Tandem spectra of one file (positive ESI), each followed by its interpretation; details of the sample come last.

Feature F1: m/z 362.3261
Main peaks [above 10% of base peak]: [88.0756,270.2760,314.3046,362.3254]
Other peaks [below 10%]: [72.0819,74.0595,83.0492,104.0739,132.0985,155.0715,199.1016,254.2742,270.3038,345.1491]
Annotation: The ion is C20H44NO4+. A better scan would help confirm this. Elutes at 6.7 min.

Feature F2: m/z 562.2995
Main peaks [above 10% of base peak]: [131.0482 [C9H7O+],161.0595 [C10H9O2+],163.0756 [C10H11O2+],179.0697 [C10H11O3+],199.0804 [C6H15O7+],291.0998 [C19H15O3+],323.1270,393.1723,404.2722,425.1963,443.2029 [C25H31O7+],517.3557,545.2745 [C30H41O9+ (NH3 lost)],545.3463]
Annotation: Tentatively COc1cc(C(O)C(COC(=O)CC(C)C)Oc2ccc(C=CCOC(=O)CC(C)C)cc2OC)ccc1O or a related isomer (C30H40O9, [M+NH4]+). Elutes at 6.7 min.
Candidates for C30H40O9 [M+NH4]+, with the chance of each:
COc1cc(C(O)C(COC(=O)CC(C)C)Oc2ccc(C=CCOC(=O)CC(C)C)cc2OC)ccc1O: 0.26
other: 0.74

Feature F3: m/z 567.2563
Main peaks [above 10% of base peak]: [131.0483,161.0586,179.0727,253.2142,270.2426,567.2527 [C30H40NaO9+ (precursor)]]
Other peaks [below 10%]: [103.0547 [C8H7+],105.0702 [C8H9+],147.0406 [C7H8NaO2+],163.0802,185.0577 [C10H10NaO2+],280.2645,320.2521,539.3073]
Annotation: Tentatively COc1cc(C(O)C(COC(=O)CC(C)C)Oc2ccc(C=CCOC(=O)CC(C)C)cc2OC)ccc1O (C30H40O9, [M+Na]+). Class: Phenols. Elutes at 6.7 min.
Candidates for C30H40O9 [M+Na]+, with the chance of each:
COc1cc(C(O)C(COC(=O)CC(C)C)Oc2ccc(C=CCOC(=O)CC(C)C)cc2OC)ccc1O: 0.60
other: 0.40

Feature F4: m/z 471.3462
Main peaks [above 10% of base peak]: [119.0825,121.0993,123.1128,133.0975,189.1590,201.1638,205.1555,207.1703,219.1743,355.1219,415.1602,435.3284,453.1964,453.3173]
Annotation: The ion is C30H47O4+. Elutes at 6.7 min.

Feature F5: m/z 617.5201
Main peaks [above 10% of base peak]: [319.2509,320.2556 [C18H35NNaO2+],558.3499]
Other peaks [below 10%]: [256.2626 [C16H34NO+],332.2136,335.1979,400.2493,445.2781,498.2022,557.3154,558.3712]
Annotation: Best ion formula, uncertain: C36H70N2NaO4+. Elutes at 6.7 min.

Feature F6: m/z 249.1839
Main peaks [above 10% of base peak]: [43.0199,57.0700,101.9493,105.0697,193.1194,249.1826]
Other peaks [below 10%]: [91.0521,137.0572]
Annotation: The ion is C16H25O2+. A better scan would help confirm this. Much of the strong signal is not assigned to this ion. Elutes at 6.7 min.

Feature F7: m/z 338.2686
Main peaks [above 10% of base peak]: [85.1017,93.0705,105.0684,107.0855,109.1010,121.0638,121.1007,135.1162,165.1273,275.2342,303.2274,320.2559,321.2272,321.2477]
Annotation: The ion is C20H36NO3+. Elutes at 6.7 min.

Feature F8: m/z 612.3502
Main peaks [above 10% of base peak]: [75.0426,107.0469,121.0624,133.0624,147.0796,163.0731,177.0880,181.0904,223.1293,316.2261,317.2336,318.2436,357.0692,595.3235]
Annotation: Tentative formulas, best first: C30H50N3O10+ (96% of fragment height). Mass differences fit NH3 to 595.3235. By mass alone: 75.0426 C3H7O2+. Elutes at 6.7 min.

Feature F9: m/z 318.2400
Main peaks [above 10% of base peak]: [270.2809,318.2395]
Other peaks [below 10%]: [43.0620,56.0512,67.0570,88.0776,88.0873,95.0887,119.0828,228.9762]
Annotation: The ion is C18H33NNaO2+. This ion alone may not settle the call. Elutes at 6.8 min.

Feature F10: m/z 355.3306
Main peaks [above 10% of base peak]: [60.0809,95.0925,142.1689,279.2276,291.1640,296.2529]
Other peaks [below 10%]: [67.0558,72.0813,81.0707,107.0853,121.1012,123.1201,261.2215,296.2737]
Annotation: Best ion formula, uncertain: C21H43N2O2+. A better scan would help confirm this. Much of the strong signal is not assigned to this ion. Elutes at 6.8 min.

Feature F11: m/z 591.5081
Main peaks [above 10% of base peak]: [279.2304,294.2421 [C18H32NO2+],296.2580 [C18H34NO2+]]
Other peaks [below 10%]: [81.0721,109.1015 [C8H13+],123.1159 [C9H15+],179.1517,195.1721,243.2106,261.2287,276.2455,277.2130 [C13H29N2O4+],294.2559,320.2544]
Annotation: Best ion formula, uncertain: C36H67N2O4+. This ion alone may not settle the call. Elutes at 6.8 min.

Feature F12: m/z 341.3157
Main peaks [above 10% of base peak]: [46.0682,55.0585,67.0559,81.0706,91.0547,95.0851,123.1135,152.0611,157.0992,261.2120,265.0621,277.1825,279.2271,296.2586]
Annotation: Mass differences fit C2H7N to 296.2586. By mass alone: 91.0547 C7H7+, 81.0706 C6H9+. Often a marker: 91.0547 (benzyl or tropylium); isomers are possible. Elutes at 6.8 min.

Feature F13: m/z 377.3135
Main peaks [above 10% of base peak]: [80.0497 [C5H6N+],245.2316,280.2611 [C18H34NO+ (C5H7NO lost)]]
Other peaks [below 10%]: [80.8791,100.0750,263.2293]
Annotation: Best ion formula, uncertain: C23H41N2O2+. A better scan would help confirm this. Elutes at 6.8 min.

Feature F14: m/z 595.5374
Main peaks [above 10% of base peak]: [245.2242 [C13H29N2O2+],263.2363 [C18H31O+],280.2632 [C18H34NO+]]
Other peaks [below 10%]: [81.0728,95.0872,114.0927,123.1166,161.1298,223.1647,279.2328,296.2574,297.2615,298.2682,318.2455 [C20H32NO2+]]
Annotation: Best ion formula, uncertain: C36H71N2O4+. Elutes at 6.8 min.

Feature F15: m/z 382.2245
Main peaks [above 10% of base peak]: [314.1779 [C16H28NO3S+ (CH8O3 lost)],318.2127 [C16H32NO3S+ (CH2O2 + H2O lost)],336.2138,382.2282 [C17H36NO6S+ (precursor)]]
Other peaks [below 10%]: [89.0601,96.9836,152.0385 [C4H10NO3S+],222.1153,264.1628 [C12H26NO3S+],302.2289,316.1906,334.2029 [C16H32NO4S+ (CH4O2 lost)],364.2115,364.2314]
Annotation: Best ion formula, uncertain: C17H36NO6S+. Elutes at 6.8 min.

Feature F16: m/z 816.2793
Main peaks [above 10% of base peak]: [309.0758 [C18H13O5+],399.1228 [C25H19O5+],816.2812 [C50H42NO10+ (precursor)]]
Other peaks [below 10%]: [91.0557 [C7H7+],163.0732,291.0590,308.0670,321.0716,381.1140 [C25H17O4+],427.1233,519.2052,519.3951,563.1664,563.2021]
Annotation: Best ion formula, uncertain: C50H42NO10+. Elutes at 6.8 min.

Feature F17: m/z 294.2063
Main peaks [above 10% of base peak]: [67.0559,81.0713 [C6H9+],105.0692 [C8H9+],133.1004 [C10H13+],161.0966 [C11H13O+],203.1061,221.1208,235.1695 [C15H23O2+ (C2H5NO lost)]]
Other peaks [below 10%]: [79.0545 [C6H7+],91.0557 [C7H7+],93.0725,95.0850 [C7H11+],277.1840,277.2201]
Annotation: Best ion formula, uncertain: C17H28NO3+. A better scan would help confirm this. Elutes at 6.8 min.

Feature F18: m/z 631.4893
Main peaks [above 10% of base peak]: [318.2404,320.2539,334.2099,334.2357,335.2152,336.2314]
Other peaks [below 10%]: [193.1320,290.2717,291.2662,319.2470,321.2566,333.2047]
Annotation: Tentative formulas, best first: C34H67N2O8+ (100% of fragment height). Elutes at 6.8 min.

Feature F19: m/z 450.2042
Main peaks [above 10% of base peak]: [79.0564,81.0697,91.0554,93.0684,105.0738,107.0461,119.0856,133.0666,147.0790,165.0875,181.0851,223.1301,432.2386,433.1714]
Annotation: By mass alone: 119.0856 C9H11+, 91.0554 C7H7+. Often a marker: 91.0554 (benzyl or tropylium); isomers are possible. Elutes at 6.8 min.

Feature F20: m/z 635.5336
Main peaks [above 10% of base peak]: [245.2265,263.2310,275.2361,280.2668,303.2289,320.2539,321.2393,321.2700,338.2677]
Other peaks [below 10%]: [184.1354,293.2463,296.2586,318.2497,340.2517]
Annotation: Tentative formulas, best first: C38H71N2O5+ (77% of fragment height). Elutes at 6.8 min.

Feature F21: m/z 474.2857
Main peaks [above 10% of base peak]: [95.0857 [C7H11+],107.0850 [C8H11+],119.0849 [C9H11+],133.1025 [C10H13+],135.0814 [C9H11O+],159.1157 [C12H15+],161.1316 [C12H17+],318.2201,383.1491,421.2957,456.2840,456.3611,457.2604 [C27H37O6+ (NH3 lost)],474.2836 [C27H40NO6+ (precursor)]]
Annotation: Best ion formula, uncertain: C27H40NO6+. This ion alone may not settle the call. Elutes at 6.9 min.

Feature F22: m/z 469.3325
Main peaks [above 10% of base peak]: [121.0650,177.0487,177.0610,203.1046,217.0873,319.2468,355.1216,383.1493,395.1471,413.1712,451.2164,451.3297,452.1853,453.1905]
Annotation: Best ion formula, uncertain: C30H45O4+. A better scan would help confirm this. Elutes at 6.9 min.

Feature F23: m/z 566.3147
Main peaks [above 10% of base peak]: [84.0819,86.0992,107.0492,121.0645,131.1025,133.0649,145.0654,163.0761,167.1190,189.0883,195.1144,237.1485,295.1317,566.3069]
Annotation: By mass alone: 84.0819 C5H10N+. Often a marker: 84.0819 (lysine or pipecolate immonium); isomers are possible. Elutes at 6.9 min.

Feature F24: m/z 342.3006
Main peaks [above 10% of base peak]: [67.0557 [C5H7+],81.0684,93.0695 [C7H9+],95.0838,107.0843 [C8H11+],109.1013 [C8H13+],121.1087,123.1184 [C9H15+],149.1246,195.1728 [C13H23O+],209.1488,297.2531,307.2470,307.2635 [C20H35O2+ (H2O + NH3 lost)]]
Annotation: Best ion formula, uncertain: C20H40NO3+. Elutes at 7.0 min.

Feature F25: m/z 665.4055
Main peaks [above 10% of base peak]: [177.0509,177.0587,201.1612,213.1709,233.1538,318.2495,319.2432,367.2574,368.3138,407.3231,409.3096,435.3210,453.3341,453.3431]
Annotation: The ion is C40H57O8+. A better scan would help confirm this. Elutes at 7.0 min.

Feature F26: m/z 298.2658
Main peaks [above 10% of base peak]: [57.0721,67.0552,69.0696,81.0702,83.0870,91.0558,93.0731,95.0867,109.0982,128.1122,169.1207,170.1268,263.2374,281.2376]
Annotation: Mass differences fit NH3 to 281.2376. By mass alone: 95.0867 C7H11+, 83.0870 C6H11+, 81.0702 C6H9+, 69.0696 C5H9+, 67.0552 C5H7+. Elutes at 7.0 min.

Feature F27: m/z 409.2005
Main peaks [above 10% of base peak]: [153.0199,201.0541,201.1230,215.1104,251.0697 [C14H12NaO3+],255.0680,267.0688,279.0674,285.0732 [C14H14NaO5+],297.0780,317.1118,335.1269 [C19H20NaO4+ (C4H10O lost)],353.1386 [C19H22NaO5+ (C4H8 lost)],409.2014 [C23H30NaO5+ (precursor)]]
Annotation: Best ion formula, uncertain: C23H30NaO5+. This ion alone may not settle the call. Elutes at 7.0 min.

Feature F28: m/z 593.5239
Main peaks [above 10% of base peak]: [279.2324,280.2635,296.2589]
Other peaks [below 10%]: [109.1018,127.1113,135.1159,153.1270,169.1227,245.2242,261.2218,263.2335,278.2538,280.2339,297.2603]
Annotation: Tentative formulas, best first: C36H69N2O4+ (89% of fragment height). Elutes at 7.0 min.

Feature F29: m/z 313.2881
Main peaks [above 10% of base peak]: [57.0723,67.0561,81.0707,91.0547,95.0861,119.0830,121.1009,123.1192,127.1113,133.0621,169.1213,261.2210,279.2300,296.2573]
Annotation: By mass alone: 95.0861 C7H11+, 91.0547 C7H7+, 81.0707 C6H9+. Often a marker: 91.0547 (benzyl or tropylium); isomers are possible. Elutes at 7.0 min.

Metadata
Source given for the study: unidentified soil organisms
Instrument: TripleTOF 5600
Sample metadata: method: positive mode, TripleTOF 5600; material: soil
Title: Nitrogen deposition soil samples
